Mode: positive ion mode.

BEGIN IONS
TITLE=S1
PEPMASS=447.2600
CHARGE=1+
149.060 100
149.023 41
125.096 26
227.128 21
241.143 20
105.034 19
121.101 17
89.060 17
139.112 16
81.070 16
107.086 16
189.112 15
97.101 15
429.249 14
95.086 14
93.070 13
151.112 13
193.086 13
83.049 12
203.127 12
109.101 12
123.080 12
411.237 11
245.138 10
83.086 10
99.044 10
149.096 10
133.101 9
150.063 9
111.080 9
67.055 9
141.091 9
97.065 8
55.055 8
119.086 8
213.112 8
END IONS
Tentative composition C22H39O9+. Another ion of the same compound would help confirm this. Confidence 0.67. RT 3.2 min.
Peak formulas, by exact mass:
- 429.249 C22H37O8+ (H2O lost)
- 411.237 C22H35O7+ (2 H2O lost)
- 245.138 C12H21O5+
- 241.143 C13H21O4+
- 227.128 C12H19O4+
- 213.112 C11H17O4+
- 203.127 C10H19O4+
- 193.086 C11H13O3+
- 189.112 C9H17O4+
- 151.112 C10H15O+
- 149.096 C10H13O+
- 149.060 C9H9O2+
- 149.023 C8H5O3+
- 141.091 C8H13O2+
- 139.112 C9H15O+
- 119.086 C9H11+
- 111.080 C7H11O+
- 109.101 C8H13+
- 107.086 C8H11+
- 105.034 C7H5O+
- 99.044 C5H7O2+
- 97.101 C7H13+
- 97.065 C6H9O+
- 95.086 C7H11+
- 93.070 C7H9+
- 89.060 C4H9O2+
- 83.086 C6H11+
- 83.049 C5H7O+
- 81.070 C6H9+
- 67.055 C5H7+

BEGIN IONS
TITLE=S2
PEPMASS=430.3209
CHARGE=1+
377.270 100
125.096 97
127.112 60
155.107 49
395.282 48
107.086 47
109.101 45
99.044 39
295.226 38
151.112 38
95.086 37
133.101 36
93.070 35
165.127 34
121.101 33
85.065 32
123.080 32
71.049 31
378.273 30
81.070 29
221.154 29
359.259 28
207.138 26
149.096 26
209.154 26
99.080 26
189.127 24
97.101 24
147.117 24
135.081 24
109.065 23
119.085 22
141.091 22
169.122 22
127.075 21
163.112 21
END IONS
By mass alone: 147.117 C11H15+, 119.085 C9H11+, 109.101 C8H13+, 107.086 C8H11+, 97.101 C7H13+, 95.086 C7H11+, 93.070 C7H9+, 81.070 C6H9+. RT 3.2 min.

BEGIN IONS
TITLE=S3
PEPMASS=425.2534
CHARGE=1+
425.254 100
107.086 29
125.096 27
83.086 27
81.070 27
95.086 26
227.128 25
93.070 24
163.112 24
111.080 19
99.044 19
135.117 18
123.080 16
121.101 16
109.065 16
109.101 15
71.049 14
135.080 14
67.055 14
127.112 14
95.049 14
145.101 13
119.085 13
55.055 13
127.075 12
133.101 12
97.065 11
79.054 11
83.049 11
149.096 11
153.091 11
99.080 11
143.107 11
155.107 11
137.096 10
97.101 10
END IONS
Tentative composition C21H38NaO7+. This scan alone may not settle the call. Confidence 0.65. RT 3.2 min.
Peak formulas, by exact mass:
- 425.254 precursor
- 227.128 C12H19O4+
- 163.112 C11H15O+
- 155.107 C9H15O2+
- 153.091 C9H13O2+
- 149.096 C10H13O+
- 145.101 C11H13+
- 143.107 C8H15O2+
- 137.096 C9H13O+
- 135.117 C10H15+
- 127.112 C8H15O+
- 127.075 C7H11O2+
- 119.085 C9H11+
- 111.080 C7H11O+
- 109.101 C8H13+
- 109.065 C7H9O+
- 107.086 C8H11+
- 99.080 C6H11O+
- 99.044 C5H7O2+
- 97.101 C7H13+
- 97.065 C6H9O+
- 95.086 C7H11+
- 95.049 C6H7O+
- 93.070 C7H9+
- 83.086 C6H11+
- 83.049 C5H7O+
- 81.070 C6H9+
- 79.054 C6H7+
- 71.049 C4H7O+
- 67.055 C5H7+
- 55.055 C4H7+

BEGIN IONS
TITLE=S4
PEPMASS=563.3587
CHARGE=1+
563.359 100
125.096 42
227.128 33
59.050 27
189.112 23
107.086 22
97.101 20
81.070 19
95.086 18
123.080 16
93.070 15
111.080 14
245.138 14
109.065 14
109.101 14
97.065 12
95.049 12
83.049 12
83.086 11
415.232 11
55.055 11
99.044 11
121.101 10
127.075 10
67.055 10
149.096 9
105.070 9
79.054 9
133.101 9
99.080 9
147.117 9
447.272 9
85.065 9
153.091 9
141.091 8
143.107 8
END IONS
By mass alone: 147.117 C11H15+, 109.101 C8H13+, 107.086 C8H11+, 105.070 C8H9+, 97.101 C7H13+, 95.086 C7H11+, 93.070 C7H9+, 83.086 C6H11+, 81.070 C6H9+, 79.054 C6H7+, 67.055 C5H7+, 59.050 C3H7O+, 55.055 C4H7+. Formula candidates: C32H51O8+ 0.36. RT 3.2 min.

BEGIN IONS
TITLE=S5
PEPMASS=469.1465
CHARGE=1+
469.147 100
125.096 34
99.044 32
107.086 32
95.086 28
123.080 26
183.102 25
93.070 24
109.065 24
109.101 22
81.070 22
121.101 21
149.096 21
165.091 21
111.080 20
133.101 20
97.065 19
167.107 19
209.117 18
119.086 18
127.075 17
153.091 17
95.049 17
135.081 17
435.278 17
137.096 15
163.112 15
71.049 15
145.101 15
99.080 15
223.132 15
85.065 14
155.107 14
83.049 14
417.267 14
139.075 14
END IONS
Tentative composition C23H26NaO9+. Another ion of the same compound would help confirm this. Confidence 0.61. RT 3.2 min.
Peak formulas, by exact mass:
- 469.147 precursor
- 223.132 C13H19O3+
- 209.117 C12H17O3+
- 183.102 C10H15O3+
- 167.107 C10H15O2+
- 165.091 C10H13O2+
- 163.112 C11H15O+
- 155.107 C9H15O2+
- 153.091 C9H13O2+
- 149.096 C10H13O+
- 145.101 C11H13+
- 139.075 C8H11O2+
- 137.096 C9H13O+
- 127.075 C7H11O2+
- 119.086 C9H11+
- 111.080 C7H11O+
- 109.101 C8H13+
- 109.065 C7H9O+
- 107.086 C8H11+
- 99.080 C6H11O+
- 99.044 C5H7O2+
- 97.065 C6H9O+
- 95.086 C7H11+
- 95.049 C6H7O+
- 93.070 C7H9+
- 85.065 C5H9O+
- 83.049 C5H7O+
- 81.070 C6H9+
- 71.049 C4H7O+

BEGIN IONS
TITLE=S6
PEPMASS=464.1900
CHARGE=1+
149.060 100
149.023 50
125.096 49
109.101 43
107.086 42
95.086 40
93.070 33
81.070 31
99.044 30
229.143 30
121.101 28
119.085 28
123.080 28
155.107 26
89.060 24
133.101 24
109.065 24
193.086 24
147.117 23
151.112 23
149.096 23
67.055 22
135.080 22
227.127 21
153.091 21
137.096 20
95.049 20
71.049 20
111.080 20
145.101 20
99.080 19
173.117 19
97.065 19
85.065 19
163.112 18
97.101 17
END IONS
By mass alone: 147.117 C11H15+, 145.101 C11H13+, 119.085 C9H11+, 109.101 C8H13+, 107.086 C8H11+, 97.101 C7H13+, 95.086 C7H11+, 93.070 C7H9+, 89.060 C4H9O2+, 81.070 C6H9+, 67.055 C5H7+. Formula candidates: C23H30NO9+ 0.25. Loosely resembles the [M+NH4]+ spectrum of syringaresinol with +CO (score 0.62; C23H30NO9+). RT 3.2 min.

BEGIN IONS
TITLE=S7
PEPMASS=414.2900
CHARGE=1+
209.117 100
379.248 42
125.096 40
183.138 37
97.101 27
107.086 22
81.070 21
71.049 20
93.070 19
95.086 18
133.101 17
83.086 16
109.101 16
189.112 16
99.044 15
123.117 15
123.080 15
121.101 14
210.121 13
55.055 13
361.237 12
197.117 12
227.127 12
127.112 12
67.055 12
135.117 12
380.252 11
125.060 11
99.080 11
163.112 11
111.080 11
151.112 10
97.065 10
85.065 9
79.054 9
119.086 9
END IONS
By mass alone: 135.117 C10H15+, 123.117 C9H15+, 119.086 C9H11+, 109.101 C8H13+, 107.086 C8H11+, 97.101 C7H13+, 95.086 C7H11+, 93.070 C7H9+, 83.086 C6H11+, 81.070 C6H9+, 79.054 C6H7+, 67.055 C5H7+, 55.055 C4H7+. RT 3.2 min.

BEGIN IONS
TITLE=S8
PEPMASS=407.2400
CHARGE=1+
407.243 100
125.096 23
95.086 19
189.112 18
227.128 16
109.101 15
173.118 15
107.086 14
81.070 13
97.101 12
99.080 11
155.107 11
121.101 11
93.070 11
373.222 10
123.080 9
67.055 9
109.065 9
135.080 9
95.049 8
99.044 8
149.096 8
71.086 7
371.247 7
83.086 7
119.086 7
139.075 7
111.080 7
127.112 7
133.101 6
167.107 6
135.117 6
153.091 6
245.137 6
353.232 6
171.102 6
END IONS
Tentative composition C21H36NaO6+. Another ion of the same compound would help confirm this. Confidence 0.55. RT 3.3 min.
Peak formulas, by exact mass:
- 407.243 precursor
- 227.128 C12H19O4+
- 189.112 C9H17O4+
- 173.118 C9H17O3+
- 171.102 C9H15O3+
- 167.107 C10H15O2+
- 155.107 C9H15O2+
- 153.091 C9H13O2+
- 149.096 C10H13O+
- 139.075 C8H11O2+
- 135.117 C10H15+
- 127.112 C8H15O+
- 119.086 C9H11+
- 111.080 C7H11O+
- 109.101 C8H13+
- 109.065 C7H9O+
- 107.086 C8H11+
- 99.080 C6H11O+
- 99.044 C5H7O2+
- 97.101 C7H13+
- 95.086 C7H11+
- 95.049 C6H7O+
- 93.070 C7H9+
- 83.086 C6H11+
- 81.070 C6H9+
- 71.086 C5H11+
- 67.055 C5H7+

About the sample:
Species: Homo sapiens
MS platform: Q Exactive
Extract: ethanol-water (9:1)
Method: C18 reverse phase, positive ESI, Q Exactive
Time: day 2
Material: oral cavity swab
MassIVE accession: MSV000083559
